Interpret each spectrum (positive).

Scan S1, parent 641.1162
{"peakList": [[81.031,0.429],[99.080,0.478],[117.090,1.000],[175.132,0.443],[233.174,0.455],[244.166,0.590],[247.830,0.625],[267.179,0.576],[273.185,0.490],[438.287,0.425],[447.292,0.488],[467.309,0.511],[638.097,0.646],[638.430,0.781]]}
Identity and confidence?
Best ion formula, uncertain: C30H25O16+. This scan alone may not settle the call. Much of the strong signal is not assigned to this ion. RT 9.7 min.

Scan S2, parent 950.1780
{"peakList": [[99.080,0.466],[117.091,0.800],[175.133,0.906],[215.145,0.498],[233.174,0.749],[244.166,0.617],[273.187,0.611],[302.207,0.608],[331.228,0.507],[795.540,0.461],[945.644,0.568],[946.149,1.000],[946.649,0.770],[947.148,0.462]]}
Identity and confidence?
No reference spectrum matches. No formula scored well. RT 9.8 min.

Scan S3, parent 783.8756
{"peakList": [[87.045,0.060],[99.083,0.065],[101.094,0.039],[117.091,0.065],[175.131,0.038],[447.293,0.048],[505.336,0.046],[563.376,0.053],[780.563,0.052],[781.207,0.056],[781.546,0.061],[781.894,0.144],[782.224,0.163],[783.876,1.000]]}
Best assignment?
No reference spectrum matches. No formula scored well. Small ions: 117.091 C6H13O2+, 87.045 C4H7O2+. RT 9.8 min.

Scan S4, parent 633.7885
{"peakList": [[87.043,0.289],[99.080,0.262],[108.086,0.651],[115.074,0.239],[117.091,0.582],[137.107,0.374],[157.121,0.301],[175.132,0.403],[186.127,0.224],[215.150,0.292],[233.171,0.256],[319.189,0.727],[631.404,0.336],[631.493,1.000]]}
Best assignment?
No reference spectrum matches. No formula scored well. Small ions: 137.107 C8H13N2+, 87.043 C4H7O2+. RT 9.8 min.

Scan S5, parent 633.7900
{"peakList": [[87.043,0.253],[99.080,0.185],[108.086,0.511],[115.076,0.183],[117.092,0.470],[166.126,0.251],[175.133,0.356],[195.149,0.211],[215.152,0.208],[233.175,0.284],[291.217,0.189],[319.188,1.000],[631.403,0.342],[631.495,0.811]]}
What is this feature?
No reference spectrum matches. No formula scored well. Small ions: 115.076 C6H11O2+, 87.043 C4H7O2+. RT 9.8 min.

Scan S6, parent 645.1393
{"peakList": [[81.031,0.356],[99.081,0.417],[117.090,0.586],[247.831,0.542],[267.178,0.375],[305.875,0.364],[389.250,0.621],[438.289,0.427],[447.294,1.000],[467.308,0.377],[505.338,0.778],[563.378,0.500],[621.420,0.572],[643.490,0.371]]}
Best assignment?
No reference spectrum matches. No formula scored well. Small ions: 99.081 C6H11O+. RT 9.8 min.

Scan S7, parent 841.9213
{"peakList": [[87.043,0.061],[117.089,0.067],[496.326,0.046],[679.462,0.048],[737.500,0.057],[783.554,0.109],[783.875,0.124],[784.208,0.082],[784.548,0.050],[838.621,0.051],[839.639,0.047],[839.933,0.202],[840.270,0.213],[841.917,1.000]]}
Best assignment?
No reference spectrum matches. No formula scored well. Small ions: 87.043 C4H7O2+. RT 9.8 min.

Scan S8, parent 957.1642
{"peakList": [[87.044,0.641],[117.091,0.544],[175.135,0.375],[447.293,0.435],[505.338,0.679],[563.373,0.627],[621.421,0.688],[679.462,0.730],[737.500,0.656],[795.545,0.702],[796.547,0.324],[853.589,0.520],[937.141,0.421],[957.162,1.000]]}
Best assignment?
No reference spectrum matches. No formula scored well. Small ions: 87.044 C4H7O2+. RT 9.9 min.

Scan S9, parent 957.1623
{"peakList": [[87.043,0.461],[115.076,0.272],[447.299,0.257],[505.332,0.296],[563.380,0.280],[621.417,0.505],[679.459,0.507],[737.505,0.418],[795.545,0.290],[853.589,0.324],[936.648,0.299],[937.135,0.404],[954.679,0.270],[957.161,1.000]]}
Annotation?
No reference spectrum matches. No formula scored well. Small ions: 115.076 C6H11O2+, 87.043 C4H7O2+. RT 9.9 min.

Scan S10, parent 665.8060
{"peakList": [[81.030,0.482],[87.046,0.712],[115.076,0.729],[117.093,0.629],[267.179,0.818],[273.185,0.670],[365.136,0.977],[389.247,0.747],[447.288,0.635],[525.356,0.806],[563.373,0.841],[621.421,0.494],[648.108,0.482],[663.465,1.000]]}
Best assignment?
Likely inorganic or metal-containing ion. This scan alone may not settle the call. RT 9.9 min.

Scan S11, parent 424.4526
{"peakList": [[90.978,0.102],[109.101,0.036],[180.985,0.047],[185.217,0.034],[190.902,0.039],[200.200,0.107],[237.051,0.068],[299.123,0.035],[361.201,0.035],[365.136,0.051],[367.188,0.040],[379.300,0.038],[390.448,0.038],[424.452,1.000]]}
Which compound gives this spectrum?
Best ion formula, uncertain: C28H58NO+. This scan alone may not settle the call. RT 9.9 min.

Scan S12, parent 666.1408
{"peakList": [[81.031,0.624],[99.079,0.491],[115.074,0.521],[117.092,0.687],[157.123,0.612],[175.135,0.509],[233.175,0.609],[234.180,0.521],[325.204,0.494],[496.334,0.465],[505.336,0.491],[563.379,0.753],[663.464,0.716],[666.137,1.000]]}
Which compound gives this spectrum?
Likely inorganic or metal-containing ion. This scan alone may not settle the call. RT 9.9 min.

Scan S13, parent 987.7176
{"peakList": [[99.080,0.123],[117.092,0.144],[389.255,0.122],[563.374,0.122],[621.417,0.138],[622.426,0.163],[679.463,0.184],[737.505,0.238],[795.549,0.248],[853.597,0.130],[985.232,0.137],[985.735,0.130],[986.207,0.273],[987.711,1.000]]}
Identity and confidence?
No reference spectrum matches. No formula scored well. Small ions: 117.092 C6H13O2+, 99.080 C6H11O+. RT 9.9 min.

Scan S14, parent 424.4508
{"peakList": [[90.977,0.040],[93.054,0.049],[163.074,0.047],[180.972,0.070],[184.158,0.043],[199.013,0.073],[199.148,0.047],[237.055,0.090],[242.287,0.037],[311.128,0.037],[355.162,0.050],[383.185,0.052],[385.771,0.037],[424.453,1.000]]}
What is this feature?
Best ion formula, uncertain: C28H58NO+. This scan alone may not settle the call. RT 9.9 min.

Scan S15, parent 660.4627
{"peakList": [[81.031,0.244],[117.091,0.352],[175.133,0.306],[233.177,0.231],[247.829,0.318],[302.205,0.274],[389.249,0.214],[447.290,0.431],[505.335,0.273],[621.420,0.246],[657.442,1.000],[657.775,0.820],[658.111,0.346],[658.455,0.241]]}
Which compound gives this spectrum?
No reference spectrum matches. No formula scored well. RT 10.0 min.

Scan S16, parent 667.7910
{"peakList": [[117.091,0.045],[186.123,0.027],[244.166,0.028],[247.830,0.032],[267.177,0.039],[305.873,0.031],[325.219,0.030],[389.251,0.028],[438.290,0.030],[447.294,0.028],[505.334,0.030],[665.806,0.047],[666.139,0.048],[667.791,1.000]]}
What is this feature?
Likely inorganic or metal-containing ion. This scan alone may not settle the call. RT 10.0 min.

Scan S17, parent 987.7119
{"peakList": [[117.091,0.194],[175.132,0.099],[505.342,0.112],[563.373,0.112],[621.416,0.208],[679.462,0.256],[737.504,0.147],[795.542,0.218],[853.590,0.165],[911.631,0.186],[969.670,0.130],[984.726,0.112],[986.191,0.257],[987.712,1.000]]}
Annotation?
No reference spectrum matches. No formula scored well. Small ions: 117.091 C6H13O2+. RT 10.0 min.

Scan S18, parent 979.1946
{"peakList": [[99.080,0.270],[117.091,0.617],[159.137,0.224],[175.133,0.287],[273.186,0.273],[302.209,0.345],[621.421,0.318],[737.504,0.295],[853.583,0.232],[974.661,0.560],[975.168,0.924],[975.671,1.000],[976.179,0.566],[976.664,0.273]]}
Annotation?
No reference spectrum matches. No formula scored well. Small ions: 117.091 C6H13O2+. RT 10.0 min.

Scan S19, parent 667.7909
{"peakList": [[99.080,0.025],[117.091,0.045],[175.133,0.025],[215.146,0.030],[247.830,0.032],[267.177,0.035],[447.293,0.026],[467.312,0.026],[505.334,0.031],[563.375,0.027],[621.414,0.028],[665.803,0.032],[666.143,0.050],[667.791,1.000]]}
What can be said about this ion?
Likely inorganic or metal-containing ion. This scan alone may not settle the call. RT 10.0 min.

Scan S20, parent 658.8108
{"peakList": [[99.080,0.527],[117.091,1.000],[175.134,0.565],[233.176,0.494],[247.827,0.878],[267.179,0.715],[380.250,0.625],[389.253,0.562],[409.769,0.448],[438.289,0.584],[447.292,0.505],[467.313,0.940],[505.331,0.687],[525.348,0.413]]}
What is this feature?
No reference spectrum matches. No formula scored well. Small ions: 117.091 C6H13O2+. RT 10.0 min.

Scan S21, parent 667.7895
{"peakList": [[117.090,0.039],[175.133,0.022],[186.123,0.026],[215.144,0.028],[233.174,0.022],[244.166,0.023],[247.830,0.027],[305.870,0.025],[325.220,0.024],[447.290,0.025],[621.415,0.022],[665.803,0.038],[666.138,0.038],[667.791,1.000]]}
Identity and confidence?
Likely inorganic or metal-containing ion. This scan alone may not settle the call. RT 10.0 min.

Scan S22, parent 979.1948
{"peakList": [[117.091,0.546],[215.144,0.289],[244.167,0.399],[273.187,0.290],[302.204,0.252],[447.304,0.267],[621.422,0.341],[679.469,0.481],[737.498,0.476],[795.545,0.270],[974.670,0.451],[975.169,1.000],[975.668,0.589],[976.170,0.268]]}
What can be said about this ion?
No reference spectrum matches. No formula scored well. Small ions: 117.091 C6H13O2+. RT 10.0 min.

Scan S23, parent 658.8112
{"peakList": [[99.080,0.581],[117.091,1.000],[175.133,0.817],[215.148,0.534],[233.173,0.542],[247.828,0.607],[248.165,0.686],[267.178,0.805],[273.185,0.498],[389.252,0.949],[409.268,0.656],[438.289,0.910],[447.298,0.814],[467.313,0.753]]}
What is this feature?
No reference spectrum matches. No formula scored well. Small ions: 99.080 C6H11O+. RT 10.0 min.

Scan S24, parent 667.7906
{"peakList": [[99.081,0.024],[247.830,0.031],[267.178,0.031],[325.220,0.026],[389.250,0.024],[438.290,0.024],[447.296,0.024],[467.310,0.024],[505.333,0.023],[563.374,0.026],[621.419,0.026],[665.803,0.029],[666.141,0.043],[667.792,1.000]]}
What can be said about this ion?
Likely inorganic or metal-containing ion. This scan alone may not settle the call. RT 10.0 min.

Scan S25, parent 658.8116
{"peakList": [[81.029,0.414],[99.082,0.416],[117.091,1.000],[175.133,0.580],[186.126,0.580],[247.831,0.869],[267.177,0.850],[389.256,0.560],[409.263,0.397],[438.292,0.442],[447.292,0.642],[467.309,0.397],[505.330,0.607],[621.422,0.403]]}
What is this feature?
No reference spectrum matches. No formula scored well. Small ions: 117.091 C6H13O2+. RT 10.0 min.

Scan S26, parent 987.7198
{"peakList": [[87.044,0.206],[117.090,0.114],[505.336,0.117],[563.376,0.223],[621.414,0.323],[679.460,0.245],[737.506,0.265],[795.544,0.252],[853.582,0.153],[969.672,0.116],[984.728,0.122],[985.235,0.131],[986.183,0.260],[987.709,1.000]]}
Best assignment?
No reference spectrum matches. No formula scored well. Small ions: 87.044 C4H7O2+. RT 10.1 min.

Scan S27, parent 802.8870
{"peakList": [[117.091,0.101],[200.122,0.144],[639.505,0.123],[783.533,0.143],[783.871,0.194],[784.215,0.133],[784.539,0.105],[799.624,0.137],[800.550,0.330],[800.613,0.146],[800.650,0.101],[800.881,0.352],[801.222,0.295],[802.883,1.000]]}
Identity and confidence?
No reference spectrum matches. No formula scored well. RT 10.1 min.

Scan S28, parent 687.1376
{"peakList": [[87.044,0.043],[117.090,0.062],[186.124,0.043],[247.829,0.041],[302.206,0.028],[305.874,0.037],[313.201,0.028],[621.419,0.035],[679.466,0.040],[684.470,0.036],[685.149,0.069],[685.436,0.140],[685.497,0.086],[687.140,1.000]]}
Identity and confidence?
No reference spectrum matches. No formula scored well. Small ions: 87.044 C4H7O2+. RT 10.2 min.

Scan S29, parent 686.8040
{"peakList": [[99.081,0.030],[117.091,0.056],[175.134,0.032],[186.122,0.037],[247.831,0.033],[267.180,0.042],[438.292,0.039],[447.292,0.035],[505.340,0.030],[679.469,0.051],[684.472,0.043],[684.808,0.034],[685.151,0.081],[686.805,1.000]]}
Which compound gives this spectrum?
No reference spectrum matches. No formula scored well. Small ions: 99.081 C6H11O+. RT 10.2 min.

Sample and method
Organism or sample type: Homo sapiens
Mass spectrometer: maXis
Study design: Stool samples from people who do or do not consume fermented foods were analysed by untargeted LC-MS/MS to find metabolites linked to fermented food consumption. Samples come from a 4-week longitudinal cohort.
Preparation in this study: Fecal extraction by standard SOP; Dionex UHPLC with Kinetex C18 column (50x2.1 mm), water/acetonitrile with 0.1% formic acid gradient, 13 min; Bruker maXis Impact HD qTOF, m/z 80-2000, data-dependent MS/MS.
Material: feces
Study: Danone fermentation study
MassIVE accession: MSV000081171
